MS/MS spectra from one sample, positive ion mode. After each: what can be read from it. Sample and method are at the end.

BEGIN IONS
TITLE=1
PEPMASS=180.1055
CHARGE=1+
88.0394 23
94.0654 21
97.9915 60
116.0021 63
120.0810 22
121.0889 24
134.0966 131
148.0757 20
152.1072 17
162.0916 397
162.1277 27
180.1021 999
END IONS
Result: Not annotated. It comes off at 0.7 min.

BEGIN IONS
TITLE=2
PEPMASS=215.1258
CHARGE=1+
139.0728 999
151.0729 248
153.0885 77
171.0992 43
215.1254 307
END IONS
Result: [M+H]+ of C7H14N6O2; a weak lead is 2-N,4-N-bis(methoxymethyl)-1,3,5-triazine-2,4,6-triamine, COCNc1nc(N)nc(NCOC)n1 or something close to it. It comes off at 0.7 min.
Structure candidates for C7H14N6O2 [M+H]+, most likely first: 2-N,2-N-bis(methoxymethyl)-1,3,5-triazine-2,4,6-triamine, COCN(COC)c1nc(N)nc(N)n1, p=30%; 2-N,4-N-bis(methoxymethyl)-1,3,5-triazine-2,4,6-triamine, COCNc1nc(N)nc(NCOC)n1, p=30%; none of these, p=40%

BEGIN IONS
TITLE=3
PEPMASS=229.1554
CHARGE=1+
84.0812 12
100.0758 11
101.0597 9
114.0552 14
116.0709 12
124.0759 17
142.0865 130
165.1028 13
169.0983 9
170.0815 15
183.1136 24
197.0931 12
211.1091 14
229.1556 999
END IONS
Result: Tentative composition C11H21N2O3+. It comes off at 0.7 min.
Assigned peaks: 84.0812: C5H10N+; 100.0758: C5H10NO+; 101.0597: C5H9O2+; 114.0552: C5H8NO2+; 116.0709: C5H10NO2+; 124.0759: C7H10NO+; 142.0865: C7H12NO2+ loss of C4H9NO; 165.1028: C9H13N2O+ loss of C2H8O2; 169.0983: C8H13N2O2+ loss of C3H8O; 170.0815: C8H12NO3+ loss of C3H9N; 183.1136: C9H15N2O2+ loss of C2H6O; 229.1556: precursor

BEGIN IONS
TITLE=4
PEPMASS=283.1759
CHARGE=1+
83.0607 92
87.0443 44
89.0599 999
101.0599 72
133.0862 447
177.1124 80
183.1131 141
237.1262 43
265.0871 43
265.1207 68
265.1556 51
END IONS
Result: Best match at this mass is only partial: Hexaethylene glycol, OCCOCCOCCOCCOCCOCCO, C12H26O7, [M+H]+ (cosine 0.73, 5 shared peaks). Tentative formulas, best first: C12H27O7+ 0.41. Small ions: 89.0599 C4H9O2+, 83.0607 C4H7N2+. Possible markers: 89.0599 (polyethylene glycol unit). It comes off at 0.7 min.

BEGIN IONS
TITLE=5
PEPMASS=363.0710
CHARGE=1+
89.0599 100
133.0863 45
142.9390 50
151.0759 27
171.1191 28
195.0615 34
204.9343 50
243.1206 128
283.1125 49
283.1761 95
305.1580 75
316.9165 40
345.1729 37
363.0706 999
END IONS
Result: Small ions: 151.0759 C9H11O2+, 89.0599 C4H9O2+. Possible markers: 89.0599 (polyethylene glycol unit). It comes off at 0.7 min.

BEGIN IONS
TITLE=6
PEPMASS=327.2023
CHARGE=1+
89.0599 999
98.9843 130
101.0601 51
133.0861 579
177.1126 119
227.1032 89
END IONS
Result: Likely heptaethylene glycol, OCCOCCOCCOCCOCCOCCOCCO or a close isomer (C14H30O8, [M+H]+). It comes off at 0.7 min.
Assigned peaks: 89.0599: C4H9O2+; 101.0601: C5H9O2+; 177.1126: C8H17O4+
Structure candidates for C14H30O8 [M+H]+, most likely first: heptaethylene glycol, OCCOCCOCCOCCOCCOCCOCCO, p=42%; none of these, p=58%

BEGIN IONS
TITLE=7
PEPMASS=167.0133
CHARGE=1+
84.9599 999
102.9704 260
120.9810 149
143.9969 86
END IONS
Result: Likely inorganic or metal-containing ion. It comes off at 0.7 min.

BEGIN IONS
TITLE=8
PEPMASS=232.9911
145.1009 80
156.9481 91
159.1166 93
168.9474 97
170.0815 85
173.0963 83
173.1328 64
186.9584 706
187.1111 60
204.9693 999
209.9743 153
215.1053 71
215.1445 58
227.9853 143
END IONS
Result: Likely inorganic or metal-containing ion. It comes off at 0.7 min.

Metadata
Source given for the study: environmental samples
Instrument: Q Exactive
Sample: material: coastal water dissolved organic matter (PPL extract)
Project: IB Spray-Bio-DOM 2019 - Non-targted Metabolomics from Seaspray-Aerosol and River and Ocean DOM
